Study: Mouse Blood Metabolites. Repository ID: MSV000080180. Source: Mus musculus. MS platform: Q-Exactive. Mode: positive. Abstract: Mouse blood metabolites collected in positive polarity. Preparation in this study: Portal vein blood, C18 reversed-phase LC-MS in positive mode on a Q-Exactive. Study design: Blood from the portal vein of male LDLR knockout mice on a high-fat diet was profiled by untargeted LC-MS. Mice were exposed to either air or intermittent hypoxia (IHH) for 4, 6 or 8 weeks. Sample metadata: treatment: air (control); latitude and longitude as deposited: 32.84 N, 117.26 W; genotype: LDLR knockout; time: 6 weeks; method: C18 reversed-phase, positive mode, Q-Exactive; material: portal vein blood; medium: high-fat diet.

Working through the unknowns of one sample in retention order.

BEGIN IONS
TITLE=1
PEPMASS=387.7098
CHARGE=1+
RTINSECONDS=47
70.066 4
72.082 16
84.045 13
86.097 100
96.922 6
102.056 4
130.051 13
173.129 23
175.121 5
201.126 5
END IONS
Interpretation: Low-mass fragments fit 86.097 C5H12N+, 84.045 C4H6NO+, 72.082 C4H10N+. No formula scored well. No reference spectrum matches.

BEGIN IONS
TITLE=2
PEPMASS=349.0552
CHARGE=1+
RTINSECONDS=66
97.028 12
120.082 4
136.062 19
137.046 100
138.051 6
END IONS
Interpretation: Tentatively Inosine-5'-monophosphate, O=c1nc[nH]c2c1ncn2C1OC(COP(=O)(O)O)C(O)C1O (C10H13N4O8P, [M+H]+). Likely class: Purine nucleotides.
Peak formulas, by exact mass: 97.028 C5H5O2+ | 137.046 C5H5N4O+
Ranked candidates for C10H13N4O8P [M+H]+: Inosine-5'-monophosphate, O=c1nc[nH]c2c1ncn2C1OC(COP(=O)(O)O)C(O)C1O: 68% | none of these: 32%

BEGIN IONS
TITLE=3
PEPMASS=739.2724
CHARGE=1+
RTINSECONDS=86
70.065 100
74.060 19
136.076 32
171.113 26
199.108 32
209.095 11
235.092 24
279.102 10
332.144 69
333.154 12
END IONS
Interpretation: Low-mass fragments fit 136.076 C8H10NO+, 74.060 C3H8NO+, 70.065 C4H8N+. No formula scored well. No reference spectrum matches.

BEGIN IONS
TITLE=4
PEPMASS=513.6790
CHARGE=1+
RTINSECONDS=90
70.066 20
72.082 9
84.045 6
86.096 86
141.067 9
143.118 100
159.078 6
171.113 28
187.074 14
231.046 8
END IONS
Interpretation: Low-mass fragments fit 143.118 C7H15N2O+, 86.096 C5H12N+, 84.045 C4H6NO+, 72.082 C4H10N+, 70.066 C4H8N+. No formula scored well. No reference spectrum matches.

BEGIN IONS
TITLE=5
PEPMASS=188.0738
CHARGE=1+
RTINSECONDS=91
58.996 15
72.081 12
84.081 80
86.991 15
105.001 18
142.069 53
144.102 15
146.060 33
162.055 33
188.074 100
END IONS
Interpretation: Ion C8H14NO2S+, likely [M+H]+ of C8H13NO2S; structure open. Likely class: Carboxylic acids and derivatives.
Peak formulas, by exact mass: 58.996 C2H3S+ | 72.081 C4H10N+ | 84.081 C5H10N+ | 86.991 C3H3OS+ | 105.001 C3H5O2S+ | 142.069 C7H12NS+ | 144.102 C7H14NO2+ | 188.074 C8H14NO2S+ (precursor)
Ranked candidates for C8H13NO2S [M+H]+: CCCCC1=NC(C(=O)O)CS1 (in silico): 14% | CC(C)CC1=NC(C(=O)O)CS1: 12% | 2-butan-2-yl-4,5-dihydro-1,3-thiazole-4-carboxylic acid, CCC(C)C1=NC(C(=O)O)CS1: 9% | none of these: 65%

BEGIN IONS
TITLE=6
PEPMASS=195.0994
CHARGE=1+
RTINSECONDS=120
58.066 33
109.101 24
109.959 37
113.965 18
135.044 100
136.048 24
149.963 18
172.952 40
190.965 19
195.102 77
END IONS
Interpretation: Ion C11H15O3+, likely [M+H]+ of C11H14O3; structure open.

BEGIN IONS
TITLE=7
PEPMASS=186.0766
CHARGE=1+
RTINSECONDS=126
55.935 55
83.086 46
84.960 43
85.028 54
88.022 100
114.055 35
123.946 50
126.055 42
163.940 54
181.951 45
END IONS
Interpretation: Composition C8H12NO4+; not identified further. Some main peaks are unassigned, so the spectrum may be mixed.

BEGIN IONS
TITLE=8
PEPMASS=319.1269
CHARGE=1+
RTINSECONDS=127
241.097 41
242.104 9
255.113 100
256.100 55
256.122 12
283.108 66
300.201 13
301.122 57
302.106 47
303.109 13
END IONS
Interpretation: Ion C16H19N2O5+, likely [M+H]+ of C16H18N2O5; structure open.
Peak formulas, by exact mass: 241.097 C14H13N2O2+ | 255.113 C15H15N2O2+ | 256.122 C15H16N2O2+• | 283.108 C16H15N2O3+
Ranked candidates for C16H18N2O5 [M+H]+: C=CC1=C(C)C(=O)NC1=CC1(O)NC(=O)C(CCC(=O)O)=C1C: 16% | C=CC1=C(C)C(=O)NC1(O)C=C1NC(=O)C(CCC(=O)O)=C1C: 15% | C=CC1=C(C)C(O)(C=C2NC(=O)C(CCC(=O)O)=C2C)NC1=O: 12% | C=CC1=C(C)C(=CC2(O)NC(=O)C(CCC(=O)O)=C2C)NC1=O: 12% | none of these: 45%

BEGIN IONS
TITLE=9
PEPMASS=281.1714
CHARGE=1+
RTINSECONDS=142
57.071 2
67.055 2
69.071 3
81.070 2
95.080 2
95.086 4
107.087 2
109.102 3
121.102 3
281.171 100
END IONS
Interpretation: Best ion formula, uncertain: C14H26NaO4+. This spectrum alone may not be enough to confirm it.
Peak formulas, by exact mass: 57.071 C4H9+ | 67.055 C5H7+ | 69.071 C5H9+ | 81.070 C6H9+ | 95.086 C7H11+ | 109.102 C8H13+ | 121.102 C9H13+ | 281.171 C14H26NaO4+ (precursor)

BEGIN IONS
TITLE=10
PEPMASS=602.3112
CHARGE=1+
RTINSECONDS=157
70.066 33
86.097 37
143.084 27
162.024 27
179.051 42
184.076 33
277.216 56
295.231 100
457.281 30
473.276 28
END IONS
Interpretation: Low-mass fragments fit 86.097 C5H12N+, 70.066 C4H8N+. Ranked ion formulas (unconfirmed): C31H49NNaO7S+ 0.12. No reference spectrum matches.

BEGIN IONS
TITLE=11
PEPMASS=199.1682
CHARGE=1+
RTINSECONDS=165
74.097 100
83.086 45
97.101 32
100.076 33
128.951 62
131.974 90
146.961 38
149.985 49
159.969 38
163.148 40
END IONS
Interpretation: Best ion formula, uncertain: C12H23O2+. This spectrum alone may not be enough to confirm it. Some main peaks are unassigned, so the spectrum may be mixed.

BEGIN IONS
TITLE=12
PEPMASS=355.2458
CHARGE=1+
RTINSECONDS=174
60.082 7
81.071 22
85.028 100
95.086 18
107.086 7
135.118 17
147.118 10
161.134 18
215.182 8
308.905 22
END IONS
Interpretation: Low-mass fragments fit 107.086 C8H11+, 95.086 C7H11+, 85.028 C4H5O2+, 81.071 C6H9+, 60.082 C3H10N+. No formula scored well. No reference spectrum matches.

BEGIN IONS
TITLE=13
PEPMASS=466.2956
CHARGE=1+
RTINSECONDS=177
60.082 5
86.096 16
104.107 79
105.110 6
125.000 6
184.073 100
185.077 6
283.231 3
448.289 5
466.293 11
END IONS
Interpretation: Ion C22H45NO7P+, likely [M+H]+ of C22H44NO7P; structure open. Likely class: Glycerophospholipids.
Peak formulas, by exact mass: 60.082 C3H10N+ | 86.096 C5H12N+ | 104.107 C5H14NO+ | 125.000 C2H6O4P+ | 184.073 C5H15NO4P+ | 466.293 C22H45NO7P+ (precursor)

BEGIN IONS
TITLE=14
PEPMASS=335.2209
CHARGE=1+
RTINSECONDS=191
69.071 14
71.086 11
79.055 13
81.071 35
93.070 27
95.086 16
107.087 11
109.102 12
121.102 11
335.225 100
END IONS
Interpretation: Ranked ion formulas (unconfirmed): C20H31O4+ 0.66. Top candidate: [M+H]+ of C20H30O4. Under C20H31O4+: assigned ions: 95.086 C7H11+, 93.070 C7H9+, 81.071 C6H9+, 79.055 C6H7+, 71.086 C5H11+, 69.071 C5H9+. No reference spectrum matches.

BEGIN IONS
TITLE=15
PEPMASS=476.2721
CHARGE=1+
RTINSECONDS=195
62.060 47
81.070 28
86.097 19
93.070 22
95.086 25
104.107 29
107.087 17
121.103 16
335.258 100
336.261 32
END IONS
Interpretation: Low-mass fragments fit 104.107 C5H14NO+, 95.086 C7H11+, 93.070 C7H9+, 86.097 C5H12N+, 81.070 C6H9+, 62.060 C2H8NO+. No formula scored well. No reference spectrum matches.
